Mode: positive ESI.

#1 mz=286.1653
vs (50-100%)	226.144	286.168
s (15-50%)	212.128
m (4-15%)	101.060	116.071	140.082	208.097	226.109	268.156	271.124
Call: Tentative formulas, best first: C14H24NO5+ (score 0.85, explains 62%). If right, neutral C14H23NO5, [M+H]+. Under C14H24NO5+: main product ions: 226.144 C12H20NO3+, 212.128 C11H18NO3+, 208.097 C11H14NO3+, 116.071 C5H10NO2+, 101.060 C5H9O2+. Neutral losses: H2O to 268.156, C2H4O2 to 226.144. RT = 0.7 min

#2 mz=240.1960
vs (50-100%)	104.071 [C4H10NO2+ (C10H16 lost)]	240.196 [precursor]
s (15-50%)	87.044 [C4H7O2+ (C10H19N lost)]	172.133 [C9H18NO2+ (C5H8 lost)]
m (4-15%)	86.060 [C4H8NO+ (C10H18O lost)]	98.060 [C5H8NO+ (C9H18O lost)]	116.071 [C5H10NO2+ (C9H16 lost)]	170.118 [C9H16NO2+ (C5H10 lost)]	180.102	222.113
Call: C14H26NO2+; most likely C14H25NO2 as [M+H]+. No structure assigned. Confidence 0.90. RT = 4.6 min.
Candidates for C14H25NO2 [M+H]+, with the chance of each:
- CC(C)=CCN(CC=C(C)C)CCCC(=O)O (in silico), p=11%
- something else, p=89%

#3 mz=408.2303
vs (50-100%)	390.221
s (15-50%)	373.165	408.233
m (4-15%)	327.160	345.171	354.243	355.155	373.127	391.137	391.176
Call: Tentative formulas, best first: C23H35ClNO3+ (score 0.19, explains 60%); C22H35NO4P+ (score 0.08, explains 55%). Neutral losses: H2O to 390.221. RT = 5.7 min

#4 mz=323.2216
vs (50-100%)	95.086 [C7H11+]	119.086 [C9H11+]	121.101 [C9H13+]	133.101	147.117 [C11H15+ (C8H16O4 lost)]	171.117 [C13H15+ (C6H16O4 lost)]	185.133	213.164 [C16H21+ (C3H10O4 lost)]	231.174 [C16H23O+ (C3H8O3 lost)]	323.221 [precursor]
Call: Tentatively the lipid MG 16:4 (C19H30O4, [M+H]+). Confidence 0.51. RT = 9.0 min

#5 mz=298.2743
vs (50-100%)	81.070 [C6H9+]	83.086 [C6H11+]	95.086 [C7H11+]	97.101 [C7H13+]	109.101 [C8H13+ (C10H23NO2 lost)]	113.023	245.227 [C18H29+ (2 H2O + NH3 lost)]	263.237 [C18H31O+ (H2O + NH3 lost)]	298.275 [precursor]
s (15-50%)	249.149
Call: Ion formula C18H36NO2+; adduct and structure open. Likely class: Fatty Acyls. Confidence 1.00. RT = 10.3 min.
Candidates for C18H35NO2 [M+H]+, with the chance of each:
- CCCCCCCCCC(=O)CCCCCCCC(N)=O (in silico), p=17%
- 8-(3-octyloxiran-2-yl)octanamide, CCCCCCCCC1OC1CCCCCCCC(N)=O, p=4%
- something else, p=79%

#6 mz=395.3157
vs (50-100%)	81.070 [C6H9+]	89.060	95.086 [C7H11+]	121.101 [C9H13+]	137.133 [C10H17+]	147.117 [C11H15+]	149.096 [C10H13O+]	161.133 [C12H17+]	195.123	378.330
Call: C24H43O4+; most likely C24H42O4 as [M+H]+. No structure assigned. Confidence 0.84. RT = 10.8 min

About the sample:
Source given for the study: Ocean Environmental Samples
Instrument: Q Exactive
Sample: method: Q Exactive
Project: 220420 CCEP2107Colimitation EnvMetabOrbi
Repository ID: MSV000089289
